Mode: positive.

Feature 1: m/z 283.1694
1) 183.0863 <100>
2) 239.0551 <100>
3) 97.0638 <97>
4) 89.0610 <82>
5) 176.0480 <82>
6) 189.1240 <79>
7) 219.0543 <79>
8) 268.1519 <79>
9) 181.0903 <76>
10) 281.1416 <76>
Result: Best ion formula, uncertain: C19H23O2+. Another ion of the same compound would help confirm this. Retention 85 s.

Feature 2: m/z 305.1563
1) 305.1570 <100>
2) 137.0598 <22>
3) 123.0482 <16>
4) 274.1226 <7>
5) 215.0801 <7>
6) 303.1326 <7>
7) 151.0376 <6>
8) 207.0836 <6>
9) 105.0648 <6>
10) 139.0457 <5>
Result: Best ion formula, uncertain: C12H26NaO7+. Another ion of the same compound would help confirm this. Retention 86 s.

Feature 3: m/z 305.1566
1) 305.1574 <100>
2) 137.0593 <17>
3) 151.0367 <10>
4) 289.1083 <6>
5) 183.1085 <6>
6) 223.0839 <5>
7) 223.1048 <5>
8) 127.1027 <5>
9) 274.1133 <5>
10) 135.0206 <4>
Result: Ion formula C12H26NaO7+; adduct and structure open. Another ion of the same compound would help confirm this. Retention 87 s.

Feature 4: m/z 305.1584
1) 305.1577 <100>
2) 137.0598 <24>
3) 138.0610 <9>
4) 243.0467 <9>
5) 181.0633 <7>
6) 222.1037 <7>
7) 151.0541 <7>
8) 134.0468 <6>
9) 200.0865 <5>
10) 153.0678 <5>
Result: Best ion formula, uncertain: C12H26NaO7+. Another ion of the same compound would help confirm this. Retention 88 s.

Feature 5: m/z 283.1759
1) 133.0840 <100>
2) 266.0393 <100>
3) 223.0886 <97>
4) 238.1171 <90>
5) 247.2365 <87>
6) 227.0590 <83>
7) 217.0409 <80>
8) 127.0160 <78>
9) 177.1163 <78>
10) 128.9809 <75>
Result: Ion formula C12H27O7+; adduct and structure open. A better scan would help confirm this. Retention 90 s.

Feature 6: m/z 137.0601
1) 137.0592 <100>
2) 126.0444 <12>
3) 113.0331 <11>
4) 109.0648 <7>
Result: Precursor loses CO to 109.0648. Best ion formula, uncertain: C8H9O2+. Retention 93 s.

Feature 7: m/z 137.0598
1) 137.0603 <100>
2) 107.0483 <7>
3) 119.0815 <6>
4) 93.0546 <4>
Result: Precursor loses CH2O to 107.0483. Ion C8H9O2+, likely [M+H]+ of C8H8O2; structure open. Retention 94 s.

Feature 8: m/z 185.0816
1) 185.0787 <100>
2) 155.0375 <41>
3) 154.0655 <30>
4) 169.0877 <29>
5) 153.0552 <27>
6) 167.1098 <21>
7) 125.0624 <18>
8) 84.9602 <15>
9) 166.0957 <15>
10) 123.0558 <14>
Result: Precursor loses CH4O to 153.0552. No formula scored well. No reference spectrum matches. Retention 98 s.
